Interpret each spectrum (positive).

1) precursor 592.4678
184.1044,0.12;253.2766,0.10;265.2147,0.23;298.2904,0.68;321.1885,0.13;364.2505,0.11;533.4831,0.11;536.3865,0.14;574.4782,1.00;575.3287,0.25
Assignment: Composition C32H67NO6P+; not identified further. This scan alone may not settle the call. RT 30.4 min.

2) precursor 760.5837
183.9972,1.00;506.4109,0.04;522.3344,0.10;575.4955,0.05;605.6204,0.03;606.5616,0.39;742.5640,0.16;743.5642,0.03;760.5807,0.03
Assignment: Best ion formula, uncertain: C42H83NO8P+. This scan alone may not settle the call. Much of the strong signal is not assigned to this ion. RT 31.1 min.

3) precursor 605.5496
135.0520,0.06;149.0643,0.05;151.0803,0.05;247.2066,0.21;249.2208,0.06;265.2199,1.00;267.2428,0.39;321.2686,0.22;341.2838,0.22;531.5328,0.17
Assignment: Composition C39H73O4+; not identified further. This scan alone may not settle the call. RT 30.2 min.

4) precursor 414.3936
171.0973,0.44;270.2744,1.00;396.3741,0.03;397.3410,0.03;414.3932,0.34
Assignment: Best ion formula, uncertain: C25H52NO3+. This scan alone may not settle the call. Much of the strong signal is not assigned to this ion. RT 29.9 min.

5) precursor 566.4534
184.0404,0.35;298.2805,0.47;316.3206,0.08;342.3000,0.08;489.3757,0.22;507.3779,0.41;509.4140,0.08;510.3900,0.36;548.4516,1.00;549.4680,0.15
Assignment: Composition C30H65NO6P+; not identified further. This scan alone may not settle the call. RT 31.8 min.

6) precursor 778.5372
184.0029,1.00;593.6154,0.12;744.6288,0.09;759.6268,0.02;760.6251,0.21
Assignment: Likely the lipid PC 36:6 (C44H76NO8P, [M+H]+). RT 31.0 min.

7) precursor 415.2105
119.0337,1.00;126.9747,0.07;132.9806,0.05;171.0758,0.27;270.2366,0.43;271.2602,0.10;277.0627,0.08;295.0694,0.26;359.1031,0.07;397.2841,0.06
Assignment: Best ion formula, uncertain: C24H31O6+. This scan alone may not settle the call. RT 31.0 min.
Peak formulas, by exact mass: 119.0337 = C4H7O4+
Possible structures for C24H30O6 [M+H]+ (probability): CCc1ccc(C2OC3COC(c4ccc(CC)cc4)OC3C(C(O)CO)O2)cc1 11%; Dimethyldibenzylidene sorbitol, Cc1ccc(C2OC3COC(c4ccc(C)c(C)c4)OC3C(C(O)CO)O2)cc1C 6%; none of these 83%

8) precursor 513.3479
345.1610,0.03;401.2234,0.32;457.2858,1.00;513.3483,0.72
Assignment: Best ion formula, uncertain: C32H50O3P+. RT 30.4 min.
Peak formulas, by exact mass: 401.2234 = C24H34O3P+ (C8H16 lost); 457.2858 = C28H42O3P+ (C4H8 lost); 513.3483 = precursor
Possible structures for C32H49O3P [M+H]+ (probability): CC(C)COp1oc2c(C(C)(C)C)cc(C(C)(C)C)cc2c2cc(C(C)(C)C)cc(C(C)(C)C)c2o1 12%; CCCCOp1oc2c(C(C)(C)C)cc(C(C)(C)C)cc2c2cc(C(C)(C)C)cc(C(C)(C)C)c2o1 (in silico) 8%; CC(C)COp1oc2c(CC(C)C)cc(CC(C)C)cc2c2cc(CC(C)C)cc(CC(C)C)c2o1 4%; none of these 76%

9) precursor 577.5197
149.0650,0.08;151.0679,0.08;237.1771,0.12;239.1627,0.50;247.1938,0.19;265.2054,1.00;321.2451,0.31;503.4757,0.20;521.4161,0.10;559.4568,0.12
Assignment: Composition C37H69O4+; not identified further. This scan alone may not settle the call. RT 30.8 min.

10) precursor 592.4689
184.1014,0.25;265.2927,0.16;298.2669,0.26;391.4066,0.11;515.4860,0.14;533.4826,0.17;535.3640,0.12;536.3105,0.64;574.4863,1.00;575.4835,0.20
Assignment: Composition C32H67NO6P+; not identified further. This scan alone may not settle the call. RT 31.4 min.

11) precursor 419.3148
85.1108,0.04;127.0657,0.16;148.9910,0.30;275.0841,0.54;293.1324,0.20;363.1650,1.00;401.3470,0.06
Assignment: Composition C26H43O4+; not identified further. This scan alone may not settle the call. Much of the strong signal is not assigned to this ion. RT 30.2 min.

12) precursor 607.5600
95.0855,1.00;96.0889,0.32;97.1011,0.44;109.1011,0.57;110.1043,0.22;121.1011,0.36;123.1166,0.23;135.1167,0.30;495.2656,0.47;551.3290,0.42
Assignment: Low-mass fragments fit 135.1167 C10H15+, 123.1166 C9H15+, 121.1011 C9H13+, 109.1011 C8H13+, 97.1011 C7H13+, 95.0855 C7H11+. Formula: undetermined. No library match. RT 31.6 min.

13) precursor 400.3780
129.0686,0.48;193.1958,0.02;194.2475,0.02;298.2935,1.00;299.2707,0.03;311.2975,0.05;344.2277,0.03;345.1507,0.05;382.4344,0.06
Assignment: Best ion formula, uncertain: C24H50NO3+. Much of the strong signal is not assigned to this ion. RT 30.2 min.

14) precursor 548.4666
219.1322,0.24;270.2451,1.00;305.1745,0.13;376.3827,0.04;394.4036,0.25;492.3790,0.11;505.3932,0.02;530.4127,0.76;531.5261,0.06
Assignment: Best ion formula, uncertain: C34H62NO4+. This scan alone may not settle the call. RT 30.6 min.

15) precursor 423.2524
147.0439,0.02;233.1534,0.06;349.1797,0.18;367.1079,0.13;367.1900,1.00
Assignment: Mass differences fit C4H8 to 367.1900. Ranked ion formulas (unconfirmed): C27H35O4+ (81% of fragment height). Under C27H35O4+: fragments: 367.1900 C23H27O4+, 349.1797 C23H25O3+, 233.1534 C15H21O2+. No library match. RT 31.2 min.

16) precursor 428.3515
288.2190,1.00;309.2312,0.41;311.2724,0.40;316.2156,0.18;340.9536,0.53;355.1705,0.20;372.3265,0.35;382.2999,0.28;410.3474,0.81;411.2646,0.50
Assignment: Best ion formula, uncertain: C28H46NO2+. Much of the strong signal is not assigned to this ion. RT 30.0 min.

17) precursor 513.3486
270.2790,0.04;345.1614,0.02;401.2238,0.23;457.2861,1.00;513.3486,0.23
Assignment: Best ion formula, uncertain: C32H50O3P+. RT 31.5 min.
Peak formulas, by exact mass: 401.2238 = C24H34O3P+ (C8H16 lost); 457.2861 = C28H42O3P+ (C4H8 lost); 513.3486 = precursor
Possible structures for C32H49O3P [M+H]+ (probability): CC(C)COp1oc2c(C(C)(C)C)cc(C(C)(C)C)cc2c2cc(C(C)(C)C)cc(C(C)(C)C)c2o1 12%; CCCCOp1oc2c(C(C)(C)C)cc(C(C)(C)C)cc2c2cc(C(C)(C)C)cc(C(C)(C)C)c2o1 (in silico) 8%; CC(C)COp1oc2c(CC(C)C)cc(CC(C)C)cc2c2cc(CC(C)C)cc(CC(C)C)c2o1 4%; none of these 76%

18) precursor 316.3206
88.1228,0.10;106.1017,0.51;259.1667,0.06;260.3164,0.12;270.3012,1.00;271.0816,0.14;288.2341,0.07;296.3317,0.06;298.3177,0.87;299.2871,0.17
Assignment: Best ion formula, uncertain: C19H42NO2+. RT 31.7 min.

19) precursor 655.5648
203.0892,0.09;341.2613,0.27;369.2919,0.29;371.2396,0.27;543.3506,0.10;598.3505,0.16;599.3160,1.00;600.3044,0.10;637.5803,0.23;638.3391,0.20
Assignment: Composition C43H75O4+; not identified further. This scan alone may not settle the call. Much of the strong signal is not assigned to this ion. RT 30.1 min.

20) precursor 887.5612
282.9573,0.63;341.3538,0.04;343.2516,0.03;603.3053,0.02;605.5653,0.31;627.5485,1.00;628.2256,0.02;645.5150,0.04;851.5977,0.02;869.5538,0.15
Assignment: Likely formula C47H83O13P ([M+H]+, ion C47H84O13P+). This scan alone may not settle the call. RT 30.0 min.
Peak formulas, by exact mass: 869.5538 = C47H82O12P+ (H2O lost)

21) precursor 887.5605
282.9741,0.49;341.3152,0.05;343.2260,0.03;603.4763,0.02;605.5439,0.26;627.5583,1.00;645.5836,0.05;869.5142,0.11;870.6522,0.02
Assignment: Likely formula C45H85O13P ([M+Na]+, ion C45H85NaO13P+). This scan alone may not settle the call. RT 31.1 min.
Peak formulas, by exact mass: 645.5836 = C42H77O4+

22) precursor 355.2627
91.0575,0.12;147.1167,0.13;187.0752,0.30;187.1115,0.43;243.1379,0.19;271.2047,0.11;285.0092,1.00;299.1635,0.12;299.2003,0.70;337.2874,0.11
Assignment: Best ion formula, uncertain: C24H35O2+. This scan alone may not settle the call. RT 31.6 min.
Peak formulas, by exact mass: 147.1167 = C11H15+; 187.0752 = C12H11O2+ (C12H24 lost); 187.1115 = C13H15O+ (C11H20O lost); 243.1379 = C16H19O2+ (C8H16 lost); 271.2047 = C19H27O+ (C5H8O lost); 299.2003 = C20H27O2+ (C4H8 lost)

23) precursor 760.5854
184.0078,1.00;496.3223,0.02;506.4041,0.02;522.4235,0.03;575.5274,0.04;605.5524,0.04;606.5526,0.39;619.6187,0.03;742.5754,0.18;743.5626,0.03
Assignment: Best ion formula, uncertain: C42H83NO8P+. RT 29.9 min.

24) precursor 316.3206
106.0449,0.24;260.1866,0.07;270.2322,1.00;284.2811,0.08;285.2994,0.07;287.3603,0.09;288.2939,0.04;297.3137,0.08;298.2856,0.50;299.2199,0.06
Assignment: Best ion formula, uncertain: C19H42NO2+. RT 30.6 min.

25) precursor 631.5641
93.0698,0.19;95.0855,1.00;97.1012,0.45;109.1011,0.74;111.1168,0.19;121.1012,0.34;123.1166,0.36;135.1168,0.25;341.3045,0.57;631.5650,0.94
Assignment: Likely formula C41H76O5 ([M+H-H2O]+, ion C41H75O4+). RT 30.2 min.
Peak formulas, by exact mass: 93.0698 = C7H9+; 95.0855 = C7H11+; 97.1012 = C7H13+; 109.1011 = C8H13+; 111.1168 = C8H15+; 121.1012 = C9H13+; 123.1166 = C9H15+; 135.1168 = C10H15+; 341.3045 = C21H41O3+; 631.5650 = precursor

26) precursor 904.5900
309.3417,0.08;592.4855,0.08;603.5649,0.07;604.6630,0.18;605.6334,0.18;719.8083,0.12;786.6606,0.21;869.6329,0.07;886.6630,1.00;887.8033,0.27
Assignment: Best ion formula, uncertain: C47H87NO13P+. Much of the strong signal is not assigned to this ion. RT 31.8 min.

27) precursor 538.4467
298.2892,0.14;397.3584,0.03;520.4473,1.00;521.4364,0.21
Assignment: Best ion formula, uncertain: C32H60NO5+. This scan alone may not settle the call. Much of the strong signal is not assigned to this ion. RT 29.9 min.

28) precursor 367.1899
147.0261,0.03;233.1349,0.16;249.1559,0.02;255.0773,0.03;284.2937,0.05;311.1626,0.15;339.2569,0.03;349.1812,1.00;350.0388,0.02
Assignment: Composition C23H27O4+; not identified further. This scan alone may not settle the call. RT 31.2 min.
Peak formulas, by exact mass: 311.1626 = C20H23O3+ (C3H4O lost); 349.1812 = C23H25O3+ (H2O lost)

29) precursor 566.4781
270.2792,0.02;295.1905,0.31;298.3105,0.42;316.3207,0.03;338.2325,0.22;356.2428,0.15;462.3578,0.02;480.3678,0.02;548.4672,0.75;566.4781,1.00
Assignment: Best ion formula, uncertain: C34H64NO5+. This scan alone may not settle the call. RT 29.8 min.
Peak formulas, by exact mass: 295.1905 = C17H27O4+; 298.3105 = C19H40NO+; 316.3207 = C19H42NO2+; 338.2325 = C19H32NO4+; 356.2428 = C19H34NO5+; 548.4672 = C34H62NO4+ (H2O lost); 566.4781 = precursor

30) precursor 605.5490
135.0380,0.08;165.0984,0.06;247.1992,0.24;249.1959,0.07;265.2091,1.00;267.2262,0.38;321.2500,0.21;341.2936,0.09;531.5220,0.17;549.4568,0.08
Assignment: Composition C39H73O4+; not identified further. This scan alone may not settle the call. Much of the strong signal is not assigned to this ion. RT 31.3 min.

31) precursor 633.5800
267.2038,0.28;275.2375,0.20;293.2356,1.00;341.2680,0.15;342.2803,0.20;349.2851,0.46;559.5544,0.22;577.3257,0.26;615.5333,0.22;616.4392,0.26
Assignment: Best ion formula, uncertain: C41H77O4+. This scan alone may not settle the call. Much of the strong signal is not assigned to this ion. RT 31.6 min.

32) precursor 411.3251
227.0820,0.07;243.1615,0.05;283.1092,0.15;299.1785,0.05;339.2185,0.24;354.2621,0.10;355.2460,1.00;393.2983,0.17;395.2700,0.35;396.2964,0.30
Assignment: Best ion formula, uncertain: C28H43O2+. This scan alone may not settle the call. Much of the strong signal is not assigned to this ion. RT 31.7 min.

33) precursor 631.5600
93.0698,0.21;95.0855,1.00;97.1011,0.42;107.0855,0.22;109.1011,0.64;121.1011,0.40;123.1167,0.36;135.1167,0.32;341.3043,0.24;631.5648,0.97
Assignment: Low-mass fragments fit 135.1167 C10H15+, 123.1167 C9H15+, 121.1011 C9H13+, 109.1011 C8H13+, 107.0855 C8H11+, 97.1011 C7H13+, 95.0855 C7H11+, 93.0698 C7H9+. Ranked ion formulas (unconfirmed): C36H75N2O6+ (100% of fragment height). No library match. RT 31.4 min.

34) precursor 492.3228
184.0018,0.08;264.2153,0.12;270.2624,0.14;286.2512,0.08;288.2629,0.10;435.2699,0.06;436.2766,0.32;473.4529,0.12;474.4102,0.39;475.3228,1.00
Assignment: Best ion formula, uncertain: C28H47NO4P+. This ion alone may not settle the call. RT 30.9 min.

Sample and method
Organism: Homo sapiens
Instrument: LTQ Orbitrap Velos
Preparation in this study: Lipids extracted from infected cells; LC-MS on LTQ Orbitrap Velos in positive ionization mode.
Treatment: mock infection
Material: cells
Strain: 2B4
Method: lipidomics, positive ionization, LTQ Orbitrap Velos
Dose: MOI 5
Time: 72 h post-infection
Dataset: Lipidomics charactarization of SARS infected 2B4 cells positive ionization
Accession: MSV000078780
